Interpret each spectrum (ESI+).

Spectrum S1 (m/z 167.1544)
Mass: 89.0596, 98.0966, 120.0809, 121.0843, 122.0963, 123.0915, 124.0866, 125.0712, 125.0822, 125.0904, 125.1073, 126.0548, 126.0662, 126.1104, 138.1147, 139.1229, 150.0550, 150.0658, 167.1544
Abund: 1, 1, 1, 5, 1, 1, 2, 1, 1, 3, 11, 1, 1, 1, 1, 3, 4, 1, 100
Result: The ion is C10H19N2+. Observed at 3.3 min.

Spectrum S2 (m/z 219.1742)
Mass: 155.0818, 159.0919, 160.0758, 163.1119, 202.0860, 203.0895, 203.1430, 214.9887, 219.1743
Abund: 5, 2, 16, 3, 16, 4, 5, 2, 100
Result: Ion formula probably C15H23O+. A better scan would help confirm this. Observed at 3.3 min.

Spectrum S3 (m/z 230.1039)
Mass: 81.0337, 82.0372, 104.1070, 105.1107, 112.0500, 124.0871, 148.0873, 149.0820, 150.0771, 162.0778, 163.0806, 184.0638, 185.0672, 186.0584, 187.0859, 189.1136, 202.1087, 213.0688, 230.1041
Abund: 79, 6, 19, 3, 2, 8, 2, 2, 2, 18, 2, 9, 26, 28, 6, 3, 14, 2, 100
label: C5H5O+, -, -, -, -, -, -, -, -, C7H8N5+, -, -, -, -, -, -, C10H12N5+, -, C11H12N5O+ precursor
Result: Tentatively Cn1cnc2c(NCc3ccco3)ncnc21 or a related isomer (C11H11N5O, [M+H]+). Observed at 3.3 min.
Possible structures for C11H11N5O [M+H]+ (probability): Cn1cnc2c(NCc3ccco3)ncnc21 (0.16); something else (0.84)

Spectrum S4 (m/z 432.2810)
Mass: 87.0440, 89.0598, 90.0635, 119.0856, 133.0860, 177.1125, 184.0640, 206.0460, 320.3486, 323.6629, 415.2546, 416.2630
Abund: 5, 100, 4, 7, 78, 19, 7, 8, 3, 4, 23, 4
label: C4H7O2+, C4H9O2+, -, C9H11+, C6H13O3+, C8H17O4+, -, -, -, -, C18H39O10+, -
Result: Likely Nonaethylene glycol, OCCOCCOCCOCCOCCOCCOCCOCCOCCO (C18H38O10, [M+NH4]+). Class: Organooxygen compounds. Observed at 3.4 min.
Possible structures for C18H38O10 [M+NH4]+ (probability): Nonaethylene glycol, OCCOCCOCCOCCOCCOCCOCCOCCOCCO (0.86); something else (0.14)

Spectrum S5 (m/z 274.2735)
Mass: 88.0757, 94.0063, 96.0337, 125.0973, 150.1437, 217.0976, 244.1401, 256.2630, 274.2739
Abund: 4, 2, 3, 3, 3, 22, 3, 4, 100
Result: The ion is C16H36NO2+. A better scan would help confirm this. Observed at 3.4 min.

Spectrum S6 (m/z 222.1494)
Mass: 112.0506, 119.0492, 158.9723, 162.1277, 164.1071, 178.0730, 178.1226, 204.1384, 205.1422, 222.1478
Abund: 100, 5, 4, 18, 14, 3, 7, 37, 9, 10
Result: Ion formula probably C13H20NO2+. Observed at 3.4 min.

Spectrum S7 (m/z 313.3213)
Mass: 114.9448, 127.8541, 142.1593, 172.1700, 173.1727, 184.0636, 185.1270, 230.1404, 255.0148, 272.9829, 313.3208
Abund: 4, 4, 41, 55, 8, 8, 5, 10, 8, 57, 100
label: -, -, C9H20N+, C10H22NO+, -, -, -, -, -, -, C19H41N2O+ precursor
Result: Ion formula probably C19H41N2O+. Observed at 3.4 min.
Possible structures for C19H40N2O [M+H]+ (probability): CCCCCN(CCCC)C(=O)CN(CCCC)CCCC (in silico) (0.13); CC(C)(C)CCCCCC(=O)NC(CCCCN)C(C)(C)C (0.04); something else (0.83)

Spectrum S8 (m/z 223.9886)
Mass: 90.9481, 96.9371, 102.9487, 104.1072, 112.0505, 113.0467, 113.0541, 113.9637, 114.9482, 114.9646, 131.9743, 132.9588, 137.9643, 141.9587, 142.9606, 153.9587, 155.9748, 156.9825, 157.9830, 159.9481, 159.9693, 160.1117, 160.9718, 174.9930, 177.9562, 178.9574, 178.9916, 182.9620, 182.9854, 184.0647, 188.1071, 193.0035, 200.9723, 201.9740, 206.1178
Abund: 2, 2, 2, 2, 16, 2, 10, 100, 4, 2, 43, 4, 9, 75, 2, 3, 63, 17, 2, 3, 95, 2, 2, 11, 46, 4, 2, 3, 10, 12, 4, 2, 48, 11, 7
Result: Reads as inorganic or metal-containing ion. Observed at 3.4 min.

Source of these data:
Species: Homo sapiens
Mass spectrometer: Q Exactive
Clinical group: cystic fibrosis
Aspergillus reads: present
Extract: methanol, then water/methanol 4:1
Material: sputum
Method: HILIC positive DDA Q Exactive
Treatment: tobramycin
Title: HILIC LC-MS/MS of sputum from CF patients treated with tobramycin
